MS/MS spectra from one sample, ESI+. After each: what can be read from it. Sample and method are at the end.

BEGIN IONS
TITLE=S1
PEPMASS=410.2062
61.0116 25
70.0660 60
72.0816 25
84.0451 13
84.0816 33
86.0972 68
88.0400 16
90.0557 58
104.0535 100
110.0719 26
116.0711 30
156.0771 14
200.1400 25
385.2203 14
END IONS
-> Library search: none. No confident formula. Fragments with one fitting formula: 156.0771 C6H10N3O2+, 116.0711 C5H10NO2+, 90.0557 C3H8NO2+, 88.0400 C3H6NO2+, 86.0972 C5H12N+, 84.0816 C5H10N+, 84.0451 C4H6NO+, 72.0816 C4H10N+, 70.0660 C4H8N+. RT 478 s.

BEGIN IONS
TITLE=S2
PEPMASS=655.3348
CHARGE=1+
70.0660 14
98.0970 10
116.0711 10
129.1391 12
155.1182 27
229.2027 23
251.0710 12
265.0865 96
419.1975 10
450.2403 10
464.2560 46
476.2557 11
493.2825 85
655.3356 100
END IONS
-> Likely formula C34H46N4O9 ([M+H]+, ion C34H47N4O9+). (p = 0.86). RT 479 s.
Peak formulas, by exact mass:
70.0660 C4H8N+
98.0970 C6H12N+
116.0711 C5H10NO2+
129.1391 C7H17N2+
155.1182 C8H15N2O+
229.2027 C11H25N4O+
251.0710 C16H11O3+
265.0865 C17H13O3+
419.1975 C25H27N2O4+
450.2403 C26H32N3O4+
464.2560 C27H34N3O4+
476.2557 C28H34N3O4+
493.2825 C28H37N4O4+
655.3356 C34H47N4O9+ (precursor)

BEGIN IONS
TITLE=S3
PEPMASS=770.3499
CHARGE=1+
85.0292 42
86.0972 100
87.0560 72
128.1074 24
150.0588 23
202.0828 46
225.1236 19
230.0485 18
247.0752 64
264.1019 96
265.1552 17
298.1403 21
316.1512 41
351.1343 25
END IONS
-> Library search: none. No confident formula. Fragments with one fitting formula: 87.0560 C3H7N2O+, 86.0972 C5H12N+, 85.0292 C4H5O2+. RT 482 s.

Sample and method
Source: Mus musculus
MS platform: Q-Exactive
Study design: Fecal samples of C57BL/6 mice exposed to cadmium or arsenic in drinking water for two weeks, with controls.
Time: 2 weeks exposure
Medium: drinking water
Strain: C57BL/6
Material: feces
Method: nanoLC Q-Exactive positive DDA
Dataset: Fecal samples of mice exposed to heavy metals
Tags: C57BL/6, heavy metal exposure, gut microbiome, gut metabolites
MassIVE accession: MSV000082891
